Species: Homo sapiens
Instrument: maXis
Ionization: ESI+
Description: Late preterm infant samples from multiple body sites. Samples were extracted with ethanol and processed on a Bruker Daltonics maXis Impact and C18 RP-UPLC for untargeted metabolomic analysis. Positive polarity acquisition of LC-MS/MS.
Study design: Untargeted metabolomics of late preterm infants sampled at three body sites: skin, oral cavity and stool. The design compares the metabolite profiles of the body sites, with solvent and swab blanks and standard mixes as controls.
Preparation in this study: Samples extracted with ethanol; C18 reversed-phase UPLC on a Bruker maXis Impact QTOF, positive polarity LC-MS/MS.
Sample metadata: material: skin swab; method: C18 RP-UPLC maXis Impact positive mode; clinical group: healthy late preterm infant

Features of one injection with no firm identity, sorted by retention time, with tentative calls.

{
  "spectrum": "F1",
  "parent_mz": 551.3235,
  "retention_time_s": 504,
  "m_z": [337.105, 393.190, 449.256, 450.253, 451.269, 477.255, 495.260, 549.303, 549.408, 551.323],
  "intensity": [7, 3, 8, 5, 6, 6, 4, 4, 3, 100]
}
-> Best ion formula, uncertain: C33H44FN2O4+. A better scan would help confirm this.
Chance of each structure for C33H43FN2O4 [M+H]+: 0.27 Cc1nc2c(cc(C3CCC(C)(C)CC3)n2C)c(-c2cc(F)c3c(c2C)CCCO3)c1C(OC(C)(C)C)C(=O)O; 0.73 other
Fragment ions: 393.190 C25H26FO3+; 477.255 C29H34FN2O3+; 551.323 C33H44FN2O4+ precursor

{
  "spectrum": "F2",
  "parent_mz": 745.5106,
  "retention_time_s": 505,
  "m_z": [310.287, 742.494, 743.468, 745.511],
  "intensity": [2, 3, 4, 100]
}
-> Composition C38H74NaO12+; not identified further. Another ion of the same compound would help confirm this.

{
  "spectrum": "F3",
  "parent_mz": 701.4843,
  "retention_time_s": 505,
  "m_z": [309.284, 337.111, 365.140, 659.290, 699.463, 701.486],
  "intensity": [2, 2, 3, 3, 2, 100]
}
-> Best ion formula, uncertain: C36H70NaO11+. A better scan would help confirm this.

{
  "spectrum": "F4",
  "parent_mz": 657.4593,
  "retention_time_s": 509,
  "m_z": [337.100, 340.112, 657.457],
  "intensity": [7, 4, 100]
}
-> Composition C34H66NaO10+; not identified further. Another ion of the same compound would help confirm this.

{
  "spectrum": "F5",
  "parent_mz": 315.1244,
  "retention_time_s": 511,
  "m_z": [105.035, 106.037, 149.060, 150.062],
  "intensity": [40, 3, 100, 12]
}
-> [M+H]+ of C18H18O5; probably Diethylene glycol dibenzoate, O=C(OCCOCCOC(=O)c1ccccc1)c1ccccc1 or a near isomer.
Chance of each structure for C18H18O5 [M+H]+: 0.45 Diethylene glycol dibenzoate, O=C(OCCOCCOC(=O)c1ccccc1)c1ccccc1; 0.55 other
Fragment ions: 105.035 C7H5O+; 149.060 C9H9O2+

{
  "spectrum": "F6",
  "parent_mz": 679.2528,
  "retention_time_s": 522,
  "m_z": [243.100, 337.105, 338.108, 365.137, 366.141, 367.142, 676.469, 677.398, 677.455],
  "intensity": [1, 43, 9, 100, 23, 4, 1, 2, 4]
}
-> Tentative formulas, best first: C40H39O10+ (85% of fragment height).

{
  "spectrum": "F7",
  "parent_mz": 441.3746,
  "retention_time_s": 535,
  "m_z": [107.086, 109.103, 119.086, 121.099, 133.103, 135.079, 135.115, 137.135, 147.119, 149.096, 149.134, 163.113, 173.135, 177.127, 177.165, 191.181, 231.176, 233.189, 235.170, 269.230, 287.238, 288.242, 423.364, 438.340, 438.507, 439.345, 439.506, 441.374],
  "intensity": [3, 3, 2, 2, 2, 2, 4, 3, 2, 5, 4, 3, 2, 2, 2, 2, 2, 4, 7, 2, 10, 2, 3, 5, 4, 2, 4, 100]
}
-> [M+H]+ of C30H48O2; best candidate, uncertain: 11-oxo-alpha-amyrin, CC1CCC2(C)CCC3(C)C(=CC(=O)C4C5(C)CCC(O)C(C)(C)C5CCC43C)C2C1C. Likely class: Prenol lipids.
Chance of each structure for C30H48O2 [M+H]+: 0.68 11-oxo-alpha-amyrin, CC1CCC2(C)CCC3(C)C(=CC(=O)C4C5(C)CCC(O)C(C)(C)C5CCC43C)C2C1C; 0.16 11-oxo-beta-amyrin, CC1(C)CCC2(C)CCC3(C)C(=CC(=O)C4C5(C)CCC(O)C(C)(C)C5CCC43C)C2C1; 0.16 other
Fragment ions: 107.086 C8H11+; 109.103 C8H13+; 119.086 C9H11+; 135.079 C9H11O+; 135.115 C10H15+; 137.135 C10H17+; 147.119 C11H15+; 149.096 C10H13O+; 149.134 C11H17+; 163.113 C11H15O+; 173.135 C13H17+; 177.127 C12H17O+; 177.165 C13H21+; 191.181 C14H23+; 231.176 C16H23O+; 233.189 C16H25O+; 235.170 C15H23O2+; 269.230 C20H29+; 287.238 C20H31O+; 423.364 C30H47O+; 441.374 C30H49O2+ precursor

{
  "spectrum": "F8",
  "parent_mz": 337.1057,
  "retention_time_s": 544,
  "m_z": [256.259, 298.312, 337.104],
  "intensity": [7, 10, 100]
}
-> Best ion formula, uncertain: C18H18NaO5+. A better scan would help confirm this.

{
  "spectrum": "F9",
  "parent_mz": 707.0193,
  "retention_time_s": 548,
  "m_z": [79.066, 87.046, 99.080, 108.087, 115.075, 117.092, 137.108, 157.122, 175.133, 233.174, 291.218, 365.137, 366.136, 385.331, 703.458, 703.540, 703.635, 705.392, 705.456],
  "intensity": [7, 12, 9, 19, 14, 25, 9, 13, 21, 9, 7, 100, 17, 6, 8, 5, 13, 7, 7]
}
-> By mass alone: 137.108 C8H13N2+, 87.046 C4H7O2+.

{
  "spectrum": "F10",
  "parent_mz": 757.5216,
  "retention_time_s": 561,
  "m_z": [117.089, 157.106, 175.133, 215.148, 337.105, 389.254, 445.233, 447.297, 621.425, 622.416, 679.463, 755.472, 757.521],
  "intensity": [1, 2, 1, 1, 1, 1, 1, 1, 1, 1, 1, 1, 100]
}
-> Best ion formula, uncertain: C42H75N2NaO6P+. Another ion of the same compound would help confirm this.

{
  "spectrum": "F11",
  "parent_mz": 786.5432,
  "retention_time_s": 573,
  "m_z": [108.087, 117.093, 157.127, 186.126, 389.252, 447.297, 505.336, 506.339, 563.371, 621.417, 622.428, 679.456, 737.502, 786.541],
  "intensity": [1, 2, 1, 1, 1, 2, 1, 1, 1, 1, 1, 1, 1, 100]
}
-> Best ion formula, uncertain: C44H78NNaO7P+. Another ion of the same compound would help confirm this.

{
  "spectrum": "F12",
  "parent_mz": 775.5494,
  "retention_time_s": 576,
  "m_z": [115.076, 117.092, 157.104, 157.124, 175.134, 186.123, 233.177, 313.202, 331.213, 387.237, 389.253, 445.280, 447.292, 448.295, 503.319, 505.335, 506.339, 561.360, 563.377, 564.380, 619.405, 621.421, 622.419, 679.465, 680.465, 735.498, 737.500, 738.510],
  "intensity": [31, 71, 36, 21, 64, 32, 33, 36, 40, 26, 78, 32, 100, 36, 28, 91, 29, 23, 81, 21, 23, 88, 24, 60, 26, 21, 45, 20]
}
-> By mass alone: 157.124 C9H17O2+.

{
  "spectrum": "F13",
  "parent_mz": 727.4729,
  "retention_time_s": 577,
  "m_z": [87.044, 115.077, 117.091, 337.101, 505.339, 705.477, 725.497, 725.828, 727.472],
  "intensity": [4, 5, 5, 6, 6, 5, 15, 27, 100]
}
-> By mass alone: 115.077 C6H11O2+, 87.044 C4H7O2+.

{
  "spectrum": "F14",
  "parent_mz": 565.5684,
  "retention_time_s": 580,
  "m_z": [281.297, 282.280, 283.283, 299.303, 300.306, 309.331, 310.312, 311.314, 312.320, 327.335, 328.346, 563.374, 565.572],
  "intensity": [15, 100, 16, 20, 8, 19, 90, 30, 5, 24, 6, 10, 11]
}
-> [M+H]+ of C36H72N2O2; probably N-[2-(hexadecanoylamino)ethyl]octadecanamide, CCCCCCCCCCCCCCCCCC(=O)NCCNC(=O)CCCCCCCCCCCCCCC or a near isomer.
Chance of each structure for C36H72N2O2 [M+H]+: 0.73 N-[2-(hexadecanoylamino)ethyl]octadecanamide, CCCCCCCCCCCCCCCCCC(=O)NCCNC(=O)CCCCCCCCCCCCCCC; 0.27 other
Fragment ions: 281.297 C18H37N2+; 282.280 C18H36NO+; 299.303 C18H39N2O+; 310.312 C20H40NO+; 327.335 C20H43N2O+; 565.572 C36H73N2O2+ precursor

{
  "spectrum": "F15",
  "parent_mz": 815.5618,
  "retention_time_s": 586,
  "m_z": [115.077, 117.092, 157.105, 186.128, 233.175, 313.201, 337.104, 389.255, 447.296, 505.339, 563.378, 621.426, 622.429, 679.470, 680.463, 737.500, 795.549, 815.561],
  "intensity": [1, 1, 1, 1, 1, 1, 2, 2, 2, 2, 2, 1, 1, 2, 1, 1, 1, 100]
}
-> Best ion formula, uncertain: C46H81NaO8P+. Another ion of the same compound would help confirm this.
Fragment ions: 115.077 C6H11O2+; 117.092 C6H13O2+; 233.175 C12H25O4+; 505.339 C28H51NaO4P+; 815.561 C46H81NaO8P+ precursor
